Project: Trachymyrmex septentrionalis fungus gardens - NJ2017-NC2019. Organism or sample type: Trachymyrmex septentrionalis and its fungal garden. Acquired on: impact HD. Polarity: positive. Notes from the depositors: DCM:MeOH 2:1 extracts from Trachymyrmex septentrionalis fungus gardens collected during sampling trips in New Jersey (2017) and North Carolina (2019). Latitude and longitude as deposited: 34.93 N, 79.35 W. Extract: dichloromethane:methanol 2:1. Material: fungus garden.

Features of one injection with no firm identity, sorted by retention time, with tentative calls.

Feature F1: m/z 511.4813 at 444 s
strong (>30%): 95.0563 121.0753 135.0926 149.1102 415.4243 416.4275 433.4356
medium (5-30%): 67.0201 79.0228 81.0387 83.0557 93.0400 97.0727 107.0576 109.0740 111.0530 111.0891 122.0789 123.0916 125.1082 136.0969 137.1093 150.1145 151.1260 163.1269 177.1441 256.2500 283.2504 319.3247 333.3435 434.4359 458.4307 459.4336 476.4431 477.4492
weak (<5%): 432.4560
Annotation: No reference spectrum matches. No formula scored well. Precursor loses H2O + NH3 to 476.4431. Low-mass fragments fit 123.0916 C7H11N2+.

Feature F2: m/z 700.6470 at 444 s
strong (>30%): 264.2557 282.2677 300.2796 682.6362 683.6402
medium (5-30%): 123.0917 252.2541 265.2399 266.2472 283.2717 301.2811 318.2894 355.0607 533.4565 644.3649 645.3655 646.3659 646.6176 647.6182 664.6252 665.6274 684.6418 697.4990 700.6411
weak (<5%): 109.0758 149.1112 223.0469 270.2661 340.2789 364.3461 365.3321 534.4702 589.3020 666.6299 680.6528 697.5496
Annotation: Tentative composition C42H86NO6+. This scan alone may not settle the call.

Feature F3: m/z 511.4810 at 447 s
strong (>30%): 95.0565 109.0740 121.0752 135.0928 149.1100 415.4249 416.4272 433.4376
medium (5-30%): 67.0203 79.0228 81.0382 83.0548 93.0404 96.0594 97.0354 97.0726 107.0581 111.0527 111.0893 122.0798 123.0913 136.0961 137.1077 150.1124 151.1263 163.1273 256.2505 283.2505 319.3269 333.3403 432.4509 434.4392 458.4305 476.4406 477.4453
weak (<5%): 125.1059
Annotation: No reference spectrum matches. No formula scored well. Low-mass fragments fit 137.1077 C8H13N2+, 123.0913 C7H11N2+.

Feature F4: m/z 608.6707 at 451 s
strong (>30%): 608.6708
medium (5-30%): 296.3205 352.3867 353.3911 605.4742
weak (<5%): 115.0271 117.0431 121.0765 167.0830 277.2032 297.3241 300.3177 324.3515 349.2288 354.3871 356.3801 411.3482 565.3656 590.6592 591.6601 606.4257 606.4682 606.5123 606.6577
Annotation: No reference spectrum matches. No formula scored well. Precursor loses H2O to 590.6592. Low-mass fragments fit 121.0765 C7H9N2+.

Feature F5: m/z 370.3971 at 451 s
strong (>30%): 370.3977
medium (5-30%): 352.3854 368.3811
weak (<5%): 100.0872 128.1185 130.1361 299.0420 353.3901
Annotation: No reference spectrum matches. No formula scored well. Precursor loses H2O to 352.3854. Low-mass fragments fit 128.1185 C6H14N3+.

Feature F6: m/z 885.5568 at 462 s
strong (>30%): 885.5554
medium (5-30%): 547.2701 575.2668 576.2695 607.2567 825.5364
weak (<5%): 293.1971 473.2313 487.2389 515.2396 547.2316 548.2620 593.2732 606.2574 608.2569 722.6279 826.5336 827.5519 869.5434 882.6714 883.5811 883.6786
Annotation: Tentative composition C55H73N4O6+. This scan alone may not settle the call.

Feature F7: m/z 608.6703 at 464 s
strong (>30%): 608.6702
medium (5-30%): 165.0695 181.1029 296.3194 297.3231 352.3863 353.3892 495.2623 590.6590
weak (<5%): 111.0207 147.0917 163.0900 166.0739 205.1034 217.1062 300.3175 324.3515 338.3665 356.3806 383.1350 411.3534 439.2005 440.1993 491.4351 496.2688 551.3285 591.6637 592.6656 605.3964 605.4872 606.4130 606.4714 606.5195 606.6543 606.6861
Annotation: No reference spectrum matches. No formula scored well. Precursor loses H2O to 590.6590. Low-mass fragments fit 147.0917 C9H11N2+.

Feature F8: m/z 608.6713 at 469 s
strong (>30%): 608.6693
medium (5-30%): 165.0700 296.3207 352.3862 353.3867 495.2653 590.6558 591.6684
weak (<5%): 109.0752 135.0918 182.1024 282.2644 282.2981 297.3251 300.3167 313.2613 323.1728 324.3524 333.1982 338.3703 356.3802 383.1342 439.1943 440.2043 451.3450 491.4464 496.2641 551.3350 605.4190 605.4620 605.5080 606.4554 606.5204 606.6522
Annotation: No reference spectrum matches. No formula scored well. Low-mass fragments fit 165.0700 C13H9+, 135.0918 C8H11N2+.

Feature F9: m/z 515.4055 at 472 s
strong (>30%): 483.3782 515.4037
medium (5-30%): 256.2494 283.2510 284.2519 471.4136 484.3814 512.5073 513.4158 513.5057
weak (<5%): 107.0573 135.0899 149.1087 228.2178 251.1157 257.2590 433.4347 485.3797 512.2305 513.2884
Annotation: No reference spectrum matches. No formula scored well. Precursor loses CH4O to 483.3782, CO2 to 471.4136.

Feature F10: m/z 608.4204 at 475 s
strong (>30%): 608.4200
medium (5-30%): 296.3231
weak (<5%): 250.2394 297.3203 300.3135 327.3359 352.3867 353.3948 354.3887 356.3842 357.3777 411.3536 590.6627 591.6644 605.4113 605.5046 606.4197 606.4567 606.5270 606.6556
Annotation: Tentative composition C36H60NNaO3P+. This ion alone may not settle the call.

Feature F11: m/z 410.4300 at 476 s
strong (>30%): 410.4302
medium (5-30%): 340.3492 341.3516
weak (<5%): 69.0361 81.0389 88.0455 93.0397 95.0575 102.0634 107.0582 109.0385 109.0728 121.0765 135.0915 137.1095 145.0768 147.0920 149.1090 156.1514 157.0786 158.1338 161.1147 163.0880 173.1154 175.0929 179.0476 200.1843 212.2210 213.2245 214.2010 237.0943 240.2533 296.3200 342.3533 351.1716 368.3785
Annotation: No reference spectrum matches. No formula scored well. Low-mass fragments fit 135.0915 C8H11N2+, 121.0765 C7H9N2+.

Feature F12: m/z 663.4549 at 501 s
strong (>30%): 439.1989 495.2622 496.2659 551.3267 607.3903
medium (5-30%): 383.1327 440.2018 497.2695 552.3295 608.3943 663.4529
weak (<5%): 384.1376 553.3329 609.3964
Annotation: The ion is C42H64O4P+. This scan alone may not settle the call.

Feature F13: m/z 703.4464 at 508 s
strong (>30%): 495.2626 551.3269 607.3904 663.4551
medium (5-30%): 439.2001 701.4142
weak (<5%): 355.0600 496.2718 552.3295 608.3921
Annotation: Tentative composition C42H65NaO5P+. Estimated probability 0.87.
Annotated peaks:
- 663.4551: C42H64O4P+ loss of HNaO
- 495.2626: C28H41NaO4P+
- 439.2001: C24H33NaO4P+

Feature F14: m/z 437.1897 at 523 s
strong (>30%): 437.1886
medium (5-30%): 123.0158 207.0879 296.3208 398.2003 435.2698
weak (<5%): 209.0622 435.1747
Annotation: Tentative composition C25H29N2O3S+. This scan alone may not settle the call.

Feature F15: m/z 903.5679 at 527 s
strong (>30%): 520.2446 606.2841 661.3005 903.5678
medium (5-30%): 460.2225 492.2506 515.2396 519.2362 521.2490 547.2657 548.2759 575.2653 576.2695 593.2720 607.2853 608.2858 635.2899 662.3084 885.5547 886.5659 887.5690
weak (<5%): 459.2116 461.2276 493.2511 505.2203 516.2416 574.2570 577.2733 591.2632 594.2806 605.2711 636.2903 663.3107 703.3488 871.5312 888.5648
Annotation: Tentative composition C55H75N4O7+. This scan alone may not settle the call. Estimated probability 0.51.
Annotated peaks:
- 903.5678: C55H75N4O7+ (precursor)
- 885.5547: C55H73N4O6+ loss of H2O
- 703.3488: C42H47N4O6+
- 662.3084: C39H42N4O6+•
- 661.3005: C39H41N4O6+
- 606.2841: C38H40NO6+
- 575.2653: C35H35N4O4+
- 548.2759: C31H38N3O6+
- 520.2446: C29H34N3O6+
- 505.2203: C28H31N3O6+•
- 460.2225: C27H30N3O4+

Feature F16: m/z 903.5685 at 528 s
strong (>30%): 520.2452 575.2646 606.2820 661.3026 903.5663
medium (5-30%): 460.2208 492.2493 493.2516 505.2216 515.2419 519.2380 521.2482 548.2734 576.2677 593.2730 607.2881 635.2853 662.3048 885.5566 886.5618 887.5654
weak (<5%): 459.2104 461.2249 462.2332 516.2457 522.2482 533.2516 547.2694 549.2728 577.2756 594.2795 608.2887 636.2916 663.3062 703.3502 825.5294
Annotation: Likely formula C55H74N4O7 ([M+H]+, ion C55H75N4O7+). This scan alone may not settle the call. Estimated probability 0.72.
Annotated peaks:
- 903.5663: C55H75N4O7+ (precursor)
- 886.5618: C55H74N4O6+•
- 825.5294: C53H69N4O4+ loss of C2H6O3
- 703.3502: C42H47N4O6+
- 661.3026: C39H41N4O6+
- 635.2853: C37H39N4O6+
- 606.2820: C36H38N4O5+•
- 575.2646: C35H35N4O4+
- 520.2452: C29H34N3O6+
- 515.2419: C32H35O6+
- 505.2216: C30H33O7+
- 492.2493: C28H34N3O5+
- 460.2208: C24H32N2O7+•
- 459.2104: C36H27+
